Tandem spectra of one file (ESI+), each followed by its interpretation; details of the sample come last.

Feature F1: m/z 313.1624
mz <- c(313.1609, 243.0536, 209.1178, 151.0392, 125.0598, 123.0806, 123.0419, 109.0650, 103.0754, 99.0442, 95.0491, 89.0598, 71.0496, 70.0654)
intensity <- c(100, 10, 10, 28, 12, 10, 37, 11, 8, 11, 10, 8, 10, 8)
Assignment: Fragments with one fitting formula: 89.0598 C4H9O2+, 71.0496 C4H7O+, 70.0654 C4H8N+. Retention 1.9 min.

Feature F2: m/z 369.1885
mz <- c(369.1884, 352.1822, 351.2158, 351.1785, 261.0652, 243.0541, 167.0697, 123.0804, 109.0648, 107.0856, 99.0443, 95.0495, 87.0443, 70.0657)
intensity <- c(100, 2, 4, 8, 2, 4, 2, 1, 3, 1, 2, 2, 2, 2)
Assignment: Mass differences fit H2O to 351.1785. Fragments with one fitting formula: 107.0856 C8H11+, 99.0443 C5H7O2+, 95.0495 C6H7O+, 87.0443 C4H7O2+, 70.0657 C4H8N+. Retention 1.9 min.

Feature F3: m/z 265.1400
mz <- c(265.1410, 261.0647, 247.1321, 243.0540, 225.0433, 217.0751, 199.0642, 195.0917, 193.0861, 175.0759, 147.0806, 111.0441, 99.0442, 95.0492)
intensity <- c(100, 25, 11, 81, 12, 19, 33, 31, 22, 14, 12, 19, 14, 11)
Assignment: Best ion formula, uncertain: C13H22NaO4+. Another ion of the same compound would help confirm this. Retention 1.9 min.

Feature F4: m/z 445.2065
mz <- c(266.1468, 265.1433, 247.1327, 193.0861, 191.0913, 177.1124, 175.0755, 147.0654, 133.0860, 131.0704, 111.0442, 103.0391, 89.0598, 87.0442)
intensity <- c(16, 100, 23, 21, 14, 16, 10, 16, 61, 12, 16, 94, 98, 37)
ion <- c(NA, "C15H21O4+", "C15H19O3+", "C11H13O3+", "C8H15O5+", "C8H17O4+", "C11H11O2+", "C6H11O4+", "C6H13O3+", "C6H11O3+", "C6H7O2+", "C4H7O3+", "C4H9O2+", "C4H7O2+")
Assignment: Tentatively dihydrophaseic acid 4-O-glucoside, CC(C=CC1(O)C2(C)COC1(C)CC(OC1OC(CO)C(O)C(O)C1O)C2)=CC(=O)O or a related isomer (C21H32O10, [M+H]+). Retention 1.9 min.
Chance of each structure for C21H32O10 [M+H]+: dihydrophaseic acid 4-O-glucoside, CC(C=CC1(O)C2(C)COC1(C)CC(OC1OC(CO)C(O)C(O)C1O)C2)=CC(=O)O: 0.27 | other: 0.73

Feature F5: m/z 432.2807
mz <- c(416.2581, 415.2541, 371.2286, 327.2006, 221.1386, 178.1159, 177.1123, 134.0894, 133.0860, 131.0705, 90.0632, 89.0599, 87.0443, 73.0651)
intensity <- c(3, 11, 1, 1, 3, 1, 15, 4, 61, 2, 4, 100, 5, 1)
ion <- c(NA, "C18H39O10+", NA, NA, NA, NA, "C8H17O4+", NA, "C6H13O3+", NA, NA, "C4H9O2+", "C4H7O2+", NA)
Assignment: [M+NH4]+ of C18H38O10, probably Nonaethylene glycol, OCCOCCOCCOCCOCCOCCOCCOCCOCCO. Retention 1.9 min.
Chance of each structure for C18H38O10 [M+NH4]+: Nonaethylene glycol, OCCOCCOCCOCCOCCOCCOCCOCCOCCO: 0.88 | other: 0.12

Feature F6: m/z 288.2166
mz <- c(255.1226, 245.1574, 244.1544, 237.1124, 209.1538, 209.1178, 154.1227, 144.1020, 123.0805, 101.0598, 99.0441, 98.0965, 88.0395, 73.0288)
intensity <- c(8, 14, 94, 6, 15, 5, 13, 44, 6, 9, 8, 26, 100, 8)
ion <- c(NA, NA, "C12H22NO4+", NA, "C13H21O2+", NA, "C9H16NO+", NA, "C8H11O+", "C5H9O2+", "C5H7O2+", NA, NA, "C3H5O2+")
Assignment: Best ion formula, uncertain: C15H30NO4+. A better scan would help confirm this. Retention 1.9 min.

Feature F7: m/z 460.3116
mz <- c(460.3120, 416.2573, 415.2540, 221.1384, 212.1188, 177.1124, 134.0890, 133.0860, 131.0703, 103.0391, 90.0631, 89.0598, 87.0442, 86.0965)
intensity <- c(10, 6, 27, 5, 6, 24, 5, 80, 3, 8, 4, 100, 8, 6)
ion <- c("precursor", NA, "C18H39O10+", "C10H21O5+", NA, "C8H17O4+", NA, "C6H13O3+", NA, "C4H7O3+", NA, "C4H9O2+", "C4H7O2+", NA)
Assignment: Tentatively PEG-10EO, CCOCCOCCOCCOCCOCCOCCOCCOCCOCCO (C20H42O10, [M+NH4]+). Retention 1.9 min.
Chance of each structure for C20H42O10 [M+NH4]+: PEG-10EO, CCOCCOCCOCCOCCOCCOCCOCCOCCOCCO: 0.55 | other: 0.45

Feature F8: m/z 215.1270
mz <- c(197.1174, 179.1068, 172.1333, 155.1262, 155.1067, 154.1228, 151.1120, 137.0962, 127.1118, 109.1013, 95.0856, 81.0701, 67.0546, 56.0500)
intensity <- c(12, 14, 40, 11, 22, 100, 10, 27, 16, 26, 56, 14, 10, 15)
ion <- c("C11H17O3+", "C11H15O2+", NA, NA, "C9H15O2+", NA, "C10H15O+", "C9H13O+", "C8H15O+", "C8H13+", "C7H11+", "C6H9+", "C5H7+", NA)
Assignment: Best ion formula, uncertain: C11H19O4+. Retention 1.9 min.

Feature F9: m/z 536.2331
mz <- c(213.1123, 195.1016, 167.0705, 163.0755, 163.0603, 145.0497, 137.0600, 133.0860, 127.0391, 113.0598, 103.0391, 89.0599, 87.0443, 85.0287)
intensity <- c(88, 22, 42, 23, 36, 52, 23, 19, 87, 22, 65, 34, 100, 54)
ion <- c("C11H17O4+", "C11H15O3+", "C9H11O3+", "C10H11O2+", "C6H11O5+", "C6H9O4+", "C8H9O2+", "C6H13O3+", "C6H7O3+", "C6H9O2+", "C4H7O3+", "C4H9O2+", "C4H7O2+", "C4H5O2+")
Assignment: Likely formula C23H34O13 ([M+NH4]+, ion C23H38NO13+). Retention 1.9 min.

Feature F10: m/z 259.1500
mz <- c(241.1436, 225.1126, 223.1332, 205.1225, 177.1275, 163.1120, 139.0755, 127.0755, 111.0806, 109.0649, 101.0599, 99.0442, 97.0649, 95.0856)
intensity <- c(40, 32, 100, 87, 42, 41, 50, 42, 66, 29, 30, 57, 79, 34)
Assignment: Fragments with one fitting formula: 95.0856 C7H11+. Retention 1.9 min.

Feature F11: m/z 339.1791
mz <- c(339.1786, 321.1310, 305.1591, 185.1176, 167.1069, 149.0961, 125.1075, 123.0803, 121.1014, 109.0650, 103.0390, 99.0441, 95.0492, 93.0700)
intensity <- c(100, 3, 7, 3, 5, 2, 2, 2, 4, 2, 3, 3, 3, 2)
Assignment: Fragments with one fitting formula: 125.1075 C7H13N2+, 121.1014 C9H13+, 103.0390 C4H7O3+, 93.0700 C7H9+. Retention 1.9 min.

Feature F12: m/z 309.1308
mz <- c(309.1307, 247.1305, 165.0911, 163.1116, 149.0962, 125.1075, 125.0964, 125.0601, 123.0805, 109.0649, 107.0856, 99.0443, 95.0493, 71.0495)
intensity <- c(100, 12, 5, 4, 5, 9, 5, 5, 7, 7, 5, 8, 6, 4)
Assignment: Tentative formulas, best first: C12H17N6O4+ (100% of fragment height); C11H21N2O8+ (96% of fragment height). If right, neutral C12H16N6O4, [M+H]+. Assuming C12H17N6O4+: fragment formulas: 247.1305 C11H15N6O+, 125.1075 C7H13N2+, 125.0964 C8H13O+, 125.0601 C7H9O2+, 123.0805 C8H11O+, 109.0649 C7H9O+, 107.0856 C8H11+, 99.0443 C5H7O2+, 95.0493 C6H7O+, 71.0495 C4H7O+. Retention 1.9 min.

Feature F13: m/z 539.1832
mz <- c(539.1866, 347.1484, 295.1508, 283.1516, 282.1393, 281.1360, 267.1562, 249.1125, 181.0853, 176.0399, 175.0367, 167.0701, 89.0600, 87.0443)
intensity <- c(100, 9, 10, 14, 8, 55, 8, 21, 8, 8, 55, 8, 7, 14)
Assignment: Fragments with one fitting formula: 89.0600 C4H9O2+, 87.0443 C4H7O2+. Retention 1.9 min.

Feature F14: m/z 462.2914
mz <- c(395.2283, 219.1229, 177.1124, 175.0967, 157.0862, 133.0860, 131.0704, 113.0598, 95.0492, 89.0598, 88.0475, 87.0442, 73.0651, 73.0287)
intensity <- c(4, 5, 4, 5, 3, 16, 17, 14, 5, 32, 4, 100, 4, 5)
ion <- c(NA, "C10H19O5+", "C8H17O4+", "C8H15O4+", NA, "C6H13O3+", "C6H11O3+", "C6H9O2+", "C6H7O+", "C4H9O2+", NA, "C4H7O2+", NA, "C3H5O2+")
Assignment: Likely formula C19H40O11 ([M+NH4]+, ion C19H44NO11+). Likely class: Organooxygen compounds. Retention 1.9 min.
Chance of each structure for C19H40O11 [M+NH4]+: COC(O)COCCOCCOCCOCCOCCOCCOCCOCCO: 0.18 | OCCOCCOCCOCCOCCOCCOCCOCCOCCOCO: 0.05 | other: 0.77

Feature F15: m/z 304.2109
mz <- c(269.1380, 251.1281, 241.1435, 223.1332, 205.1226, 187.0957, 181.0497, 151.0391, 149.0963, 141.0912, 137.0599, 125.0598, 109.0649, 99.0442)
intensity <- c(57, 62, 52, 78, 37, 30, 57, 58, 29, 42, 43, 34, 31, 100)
ion <- c(NA, NA, "C13H21O4+", "C13H19O3+", "C13H17O2+", "C9H15O4+", NA, "C8H7O3+", "C10H13O+", "C8H13O2+", "C8H9O2+", "C7H9O2+", "C7H9O+", "C5H7O2+")
Assignment: Best ion formula, uncertain: C15H30NO5+. Another ion of the same compound would help confirm this. Retention 1.9 min.

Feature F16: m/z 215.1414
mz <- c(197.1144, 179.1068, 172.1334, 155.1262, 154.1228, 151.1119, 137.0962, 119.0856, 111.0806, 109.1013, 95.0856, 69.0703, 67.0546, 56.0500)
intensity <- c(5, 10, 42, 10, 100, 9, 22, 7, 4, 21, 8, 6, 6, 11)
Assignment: Fragments with one fitting formula: 119.0856 C9H11+, 109.1013 C8H13+, 95.0856 C7H11+, 69.0703 C5H9+, 67.0546 C5H7+, 56.0500 C3H6N+. Retention 2.0 min.

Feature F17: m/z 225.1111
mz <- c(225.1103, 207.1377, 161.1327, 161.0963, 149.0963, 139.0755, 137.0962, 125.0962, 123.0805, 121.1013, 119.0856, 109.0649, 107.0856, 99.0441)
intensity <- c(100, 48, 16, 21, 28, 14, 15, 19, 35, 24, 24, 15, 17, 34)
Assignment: Fragments with one fitting formula: 121.1013 C9H13+, 119.0856 C9H11+, 107.0856 C8H11+. Retention 2.0 min.

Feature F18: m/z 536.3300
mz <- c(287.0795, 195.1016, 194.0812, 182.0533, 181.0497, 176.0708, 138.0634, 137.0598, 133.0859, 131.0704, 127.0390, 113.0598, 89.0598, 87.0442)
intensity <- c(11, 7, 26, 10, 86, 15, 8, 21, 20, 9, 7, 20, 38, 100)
ion <- c(NA, "C11H15O3+", "C10H12NO3+", NA, "C9H9O4+", "C10H10NO2+", NA, "C8H9O2+", "C6H13O3+", "C6H11O3+", "C6H7O3+", "C6H9O2+", "C4H9O2+", "C4H7O2+")
Assignment: Best ion formula, uncertain: C22H50NO13+. A better scan would help confirm this. Retention 2.0 min.

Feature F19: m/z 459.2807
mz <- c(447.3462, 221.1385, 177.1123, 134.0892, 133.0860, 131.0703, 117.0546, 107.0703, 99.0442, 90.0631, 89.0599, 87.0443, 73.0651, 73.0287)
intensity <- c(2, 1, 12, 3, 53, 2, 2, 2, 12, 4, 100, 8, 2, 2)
ion <- c(NA, NA, "C8H17O4+", NA, "C6H13O3+", NA, NA, NA, "C5H7O2+", NA, "C4H9O2+", "C4H7O2+", NA, NA)
Assignment: [M+H]+ of C20H42O11, probably decaethylene glycol, OCCOCCOCCOCCOCCOCCOCCOCCOCCOCCO. Retention 2.0 min.
Chance of each structure for C20H42O11 [M+H]+: decaethylene glycol, OCCOCCOCCOCCOCCOCCOCCOCCOCCOCCO: 0.77 | other: 0.23

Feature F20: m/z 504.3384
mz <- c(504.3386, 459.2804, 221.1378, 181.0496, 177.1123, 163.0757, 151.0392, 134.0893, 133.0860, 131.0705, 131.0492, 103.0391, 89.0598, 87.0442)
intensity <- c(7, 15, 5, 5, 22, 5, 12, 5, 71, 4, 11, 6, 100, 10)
ion <- c("precursor", "C20H43O11+", "C10H21O5+", "C9H9O4+", "C8H17O4+", "C10H11O2+", "C8H7O3+", NA, "C6H13O3+", NA, "C9H7O+", "C4H7O3+", "C4H9O2+", "C4H7O2+")
Assignment: Tentatively CCOCCOCCOCCOCCOCCOCCOCCOCCOCCOCCO (C22H46O11, [M+NH4]+). Retention 2.0 min.
Chance of each structure for C22H46O11 [M+NH4]+: CCOCCOCCOCCOCCOCCOCCOCCOCCOCCOCCO: 0.62 | OCCOCCOCCOCCOCCCCOCCOCCOCCOCCOCCO: 0.03 | other: 0.35

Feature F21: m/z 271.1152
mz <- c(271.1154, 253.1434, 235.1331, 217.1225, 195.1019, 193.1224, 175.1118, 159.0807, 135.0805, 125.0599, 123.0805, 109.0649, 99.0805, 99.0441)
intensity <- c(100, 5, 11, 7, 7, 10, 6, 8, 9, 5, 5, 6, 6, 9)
ion <- c("precursor", NA, NA, NA, "C11H15O3+", NA, NA, NA, "C9H11O+", "C7H9O2+", "C8H11O+", "C7H9O+", "C6H11O+", "C5H7O2+")
Assignment: Ion formula C11H20NaO6+; adduct and structure open. Another ion of the same compound would help confirm this. Retention 2.0 min.

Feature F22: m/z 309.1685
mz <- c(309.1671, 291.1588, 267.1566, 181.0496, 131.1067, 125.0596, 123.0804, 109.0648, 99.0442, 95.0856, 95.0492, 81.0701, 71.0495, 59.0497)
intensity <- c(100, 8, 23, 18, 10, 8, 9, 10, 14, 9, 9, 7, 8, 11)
ion <- c("precursor", NA, "C13H24NaO4+", NA, "C7H15O2+", "C7H9O2+", "C8H11O+", "C7H9O+", "C5H7O2+", "C7H11+", "C6H7O+", "C6H9+", "C4H7O+", "C3H7O+")
Assignment: Likely formula C15H26O5 ([M+Na]+, ion C15H26NaO5+). A better scan would help confirm this. Retention 2.0 min.

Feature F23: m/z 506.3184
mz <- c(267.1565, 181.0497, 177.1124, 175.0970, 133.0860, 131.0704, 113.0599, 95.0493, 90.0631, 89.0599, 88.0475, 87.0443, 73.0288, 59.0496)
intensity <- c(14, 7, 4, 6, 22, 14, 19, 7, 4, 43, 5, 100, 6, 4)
ion <- c(NA, "C9H9O4+", "C8H17O4+", "C8H15O4+", "C6H13O3+", "C6H11O3+", "C6H9O2+", "C6H7O+", NA, "C4H9O2+", NA, "C4H7O2+", "C3H5O2+", "C3H7O+")
Assignment: Best ion formula, uncertain: C21H48NO12+. Likely class: Organooxygen compounds. Retention 2.0 min.
Chance of each structure for C21H44O12 [M+NH4]+: OCCOCCOCC(COCCOCCO)(COCCOCCO)COCCOCCO: 0.10 | COC(O)COCCOCCOCCOCCOCCOCCOCCOCCOCCO: 0.05 | other: 0.85

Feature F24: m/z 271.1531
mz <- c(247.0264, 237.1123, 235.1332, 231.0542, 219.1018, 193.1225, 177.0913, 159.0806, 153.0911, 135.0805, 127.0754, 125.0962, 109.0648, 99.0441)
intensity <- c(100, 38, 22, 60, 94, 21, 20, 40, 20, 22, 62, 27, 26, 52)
ion <- c(NA, "C13H17O4+", "C14H19O3+", NA, "C13H15O3+", "C12H17O2+", "C11H13O2+", "C11H11O+", "C9H13O2+", "C9H11O+", "C7H11O2+", "C8H13O+", "C7H9O+", "C5H7O2+")
Assignment: Best ion formula, uncertain: C14H23O5+. Another ion of the same compound would help confirm this. Retention 2.0 min.

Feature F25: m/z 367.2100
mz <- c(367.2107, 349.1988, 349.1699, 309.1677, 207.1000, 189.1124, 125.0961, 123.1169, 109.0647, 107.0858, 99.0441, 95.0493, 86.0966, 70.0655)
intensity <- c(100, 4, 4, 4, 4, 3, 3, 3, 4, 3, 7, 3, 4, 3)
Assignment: Mass differences fit H2O to 349.1988. Fragments with one fitting formula: 123.1169 C9H15+, 107.0858 C8H11+, 86.0966 C5H12N+, 70.0655 C4H8N+. Retention 2.0 min.

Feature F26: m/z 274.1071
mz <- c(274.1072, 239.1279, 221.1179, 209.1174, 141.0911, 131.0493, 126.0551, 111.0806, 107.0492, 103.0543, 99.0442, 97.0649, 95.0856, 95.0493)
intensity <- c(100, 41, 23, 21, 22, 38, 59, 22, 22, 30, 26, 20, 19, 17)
ion <- c("precursor", NA, NA, NA, NA, "C9H7O+", "C6H8NO2+", "C7H11O+", "C7H7O+", "C8H7+", "C5H7O2+", "C6H9O+", "C7H11+", "C6H7O+")
Assignment: Best ion formula, uncertain: C15H16NO4+. Retention 2.0 min.

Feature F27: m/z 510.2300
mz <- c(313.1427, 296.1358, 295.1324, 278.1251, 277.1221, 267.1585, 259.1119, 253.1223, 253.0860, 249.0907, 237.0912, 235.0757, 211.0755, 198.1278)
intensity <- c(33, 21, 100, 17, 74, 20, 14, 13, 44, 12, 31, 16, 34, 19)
ion <- c("C19H21O4+", NA, NA, NA, "C19H17O2+", "C15H23O4+", "C19H15O+", "C17H17O2+", "C16H13O3+", "C17H13O2+", "C16H13O2+", "C16H11O2+", "C14H11O2+", "C14H16N+")
Assignment: Likely formula C25H32O10 ([M+NH4]+, ion C25H36NO10+). Retention 2.1 min.

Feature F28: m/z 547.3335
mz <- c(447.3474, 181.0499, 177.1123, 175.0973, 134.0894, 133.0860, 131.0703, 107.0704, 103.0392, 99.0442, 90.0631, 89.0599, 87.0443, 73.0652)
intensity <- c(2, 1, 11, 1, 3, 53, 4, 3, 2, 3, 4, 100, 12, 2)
ion <- c(NA, NA, "C8H17O4+", NA, NA, "C6H13O3+", NA, NA, NA, NA, NA, "C4H9O2+", "C4H7O2+", NA)
Assignment: [M+H]+ of C24H50O13, probably dodecaethylene glycol, OCCOCCOCCOCCOCCOCCOCCOCCOCCOCCOCCOCCO. Retention 2.1 min.
Chance of each structure for C24H50O13 [M+H]+: dodecaethylene glycol, OCCOCCOCCOCCOCCOCCOCCOCCOCCOCCOCCOCCO: 0.84 | other: 0.16

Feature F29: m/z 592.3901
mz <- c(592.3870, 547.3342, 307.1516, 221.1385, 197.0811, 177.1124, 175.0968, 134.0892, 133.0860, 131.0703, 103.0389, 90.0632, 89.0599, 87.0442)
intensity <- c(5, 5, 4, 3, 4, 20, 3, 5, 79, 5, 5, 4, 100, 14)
ion <- c("precursor", "C24H51O13+", NA, NA, "C10H13O4+", "C8H17O4+", NA, NA, "C6H13O3+", "C6H11O3+", "C4H7O3+", NA, "C4H9O2+", "C4H7O2+")
Assignment: Likely formula C26H54O13 ([M+NH4]+, ion C26H58NO13+). Likely class: Organooxygen compounds. Retention 2.1 min.
Chance of each structure for C26H54O13 [M+NH4]+: CCOCCOCCOCCOCCOCCOCCOCCOCCOCCOCCOCCOCCO: 0.43 | OCCOCCOCCOCCOCCOCCCCOCCOCCOCCOCCOCCOCCO: 0.05 | other: 0.52

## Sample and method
Organism: Homo sapiens
Instrument: Q Exactive
Run details: extract: ethanol-water (9:1); time: day 4; material: oral cavity swab; method: C18 reverse phase, positive ESI, Q Exactive
